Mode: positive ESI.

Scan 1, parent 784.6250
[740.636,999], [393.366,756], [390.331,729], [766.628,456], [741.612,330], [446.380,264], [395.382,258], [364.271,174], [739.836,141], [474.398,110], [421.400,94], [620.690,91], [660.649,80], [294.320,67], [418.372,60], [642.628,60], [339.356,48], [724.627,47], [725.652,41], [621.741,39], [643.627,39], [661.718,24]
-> Ion formula probably C45H87NO7P+. Elutes at 1456 s.
Peak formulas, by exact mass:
- m/z 740.636 C44H87NO5P+ loss of CO2
- m/z 474.398 C30H52NO3+
- m/z 446.380 C25H53NO3P+

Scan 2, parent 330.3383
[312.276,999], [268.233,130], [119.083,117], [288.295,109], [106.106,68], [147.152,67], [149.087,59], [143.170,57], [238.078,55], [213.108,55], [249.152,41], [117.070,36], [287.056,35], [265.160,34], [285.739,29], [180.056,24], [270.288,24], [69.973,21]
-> Ion formula probably C20H44NO2+. Much of the strong signal is not assigned to this ion. Elutes at 1458 s.

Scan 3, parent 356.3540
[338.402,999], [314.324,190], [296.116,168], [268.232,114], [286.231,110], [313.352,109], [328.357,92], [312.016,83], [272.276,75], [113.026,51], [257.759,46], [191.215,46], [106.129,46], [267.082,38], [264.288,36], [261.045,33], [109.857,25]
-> Ion formula probably C22H46NO2+. Much of the strong signal is not assigned to this ion. Elutes at 1460 s.

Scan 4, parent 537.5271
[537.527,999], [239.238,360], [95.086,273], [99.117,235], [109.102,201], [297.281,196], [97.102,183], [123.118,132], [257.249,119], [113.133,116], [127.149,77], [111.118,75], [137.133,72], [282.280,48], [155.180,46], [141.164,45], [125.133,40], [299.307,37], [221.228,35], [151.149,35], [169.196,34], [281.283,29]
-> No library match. Formula candidates: C35H69O3+ 0.89. If right, neutral C35H68O3, [M+H]+. Under C35H69O3+: peaks explained: 297.281 C19H37O2+, 257.249 C16H33O2+, 239.238 C16H31O+, 221.228 C16H29+, 169.196 C12H25+, 155.180 C11H23+, 151.149 C11H19+, 141.164 C10H21+, 137.133 C10H17+, 127.149 C9H19+, 125.133 C9H17+, 123.118 C9H15+, 113.133 C8H17+, 111.118 C8H15+, 109.102 C8H13+, 99.117 C7H15+, 97.102 C7H13+, 95.086 C7H11+. Elutes at 1462 s.

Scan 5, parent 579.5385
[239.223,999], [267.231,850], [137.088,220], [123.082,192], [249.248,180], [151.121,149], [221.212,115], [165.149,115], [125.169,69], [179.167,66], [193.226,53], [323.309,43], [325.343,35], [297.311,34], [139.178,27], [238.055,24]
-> Composition C37H71O4+; not identified further. This scan alone may not settle the call. Elutes at 1463 s.

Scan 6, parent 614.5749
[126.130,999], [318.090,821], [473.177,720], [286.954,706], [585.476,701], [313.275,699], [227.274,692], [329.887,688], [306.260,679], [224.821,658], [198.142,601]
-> Ion formula probably C37H76NO5+. Elutes at 1464 s.

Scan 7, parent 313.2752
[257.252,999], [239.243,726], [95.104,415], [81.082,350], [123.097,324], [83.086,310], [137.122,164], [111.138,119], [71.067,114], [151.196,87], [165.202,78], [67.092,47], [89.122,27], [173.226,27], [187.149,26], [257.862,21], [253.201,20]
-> Composition C19H37O3+; not identified further. This scan alone may not settle the call. Much of the strong signal is not assigned to this ion. Elutes at 1465 s.

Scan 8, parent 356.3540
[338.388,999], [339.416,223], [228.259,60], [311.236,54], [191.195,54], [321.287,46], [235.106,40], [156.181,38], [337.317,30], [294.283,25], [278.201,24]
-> Composition C22H46NO2+; not identified further. Much of the strong signal is not assigned to this ion. Elutes at 1469 s.

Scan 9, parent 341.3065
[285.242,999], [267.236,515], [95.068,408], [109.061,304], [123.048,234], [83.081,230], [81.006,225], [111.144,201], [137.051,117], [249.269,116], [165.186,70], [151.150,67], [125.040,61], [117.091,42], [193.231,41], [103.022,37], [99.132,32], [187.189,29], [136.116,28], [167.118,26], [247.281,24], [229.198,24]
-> Composition C21H41O3+; not identified further. This scan alone may not settle the call. Much of the strong signal is not assigned to this ion. Elutes at 1470 s.

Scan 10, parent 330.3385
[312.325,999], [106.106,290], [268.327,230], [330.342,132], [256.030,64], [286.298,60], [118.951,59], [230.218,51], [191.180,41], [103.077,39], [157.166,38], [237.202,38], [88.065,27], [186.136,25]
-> Ion formula probably C20H44NO2+. This scan alone may not settle the call. Elutes at 1473 s.

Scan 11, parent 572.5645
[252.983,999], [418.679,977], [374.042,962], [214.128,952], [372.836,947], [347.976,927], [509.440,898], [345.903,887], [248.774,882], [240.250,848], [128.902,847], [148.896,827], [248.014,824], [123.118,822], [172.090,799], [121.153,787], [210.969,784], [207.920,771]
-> Ion formula probably C35H74NO4+. This scan alone may not settle the call. Elutes at 1473 s.

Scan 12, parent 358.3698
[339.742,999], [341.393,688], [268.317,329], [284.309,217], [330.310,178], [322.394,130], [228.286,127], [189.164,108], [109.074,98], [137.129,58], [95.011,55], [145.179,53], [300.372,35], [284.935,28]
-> Composition C22H48NO2+; not identified further. Elutes at 1475 s.

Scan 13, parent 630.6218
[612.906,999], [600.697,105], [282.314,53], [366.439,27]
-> Reads as inorganic or metal-containing ion. Elutes at 1477 s.

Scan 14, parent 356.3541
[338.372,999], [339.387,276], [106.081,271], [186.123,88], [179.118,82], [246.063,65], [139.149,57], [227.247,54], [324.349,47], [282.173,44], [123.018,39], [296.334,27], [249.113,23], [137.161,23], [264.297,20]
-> Composition C22H46NO2+; not identified further. Much of the strong signal is not assigned to this ion. Elutes at 1480 s.

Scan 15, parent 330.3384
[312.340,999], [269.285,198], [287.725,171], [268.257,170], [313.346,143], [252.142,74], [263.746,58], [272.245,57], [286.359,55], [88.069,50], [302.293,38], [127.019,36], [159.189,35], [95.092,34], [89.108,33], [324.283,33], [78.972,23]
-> Ion formula probably C20H44NO2+. Much of the strong signal is not assigned to this ion. Elutes at 1484 s.

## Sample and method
Organism or sample type: Homo sapiens
Instrument: LTQ Orbitrap Velos
Material: cells
Treatment: viral protein NSP8 plasmid
Time: 48 h
Strain: HEK293T
Project: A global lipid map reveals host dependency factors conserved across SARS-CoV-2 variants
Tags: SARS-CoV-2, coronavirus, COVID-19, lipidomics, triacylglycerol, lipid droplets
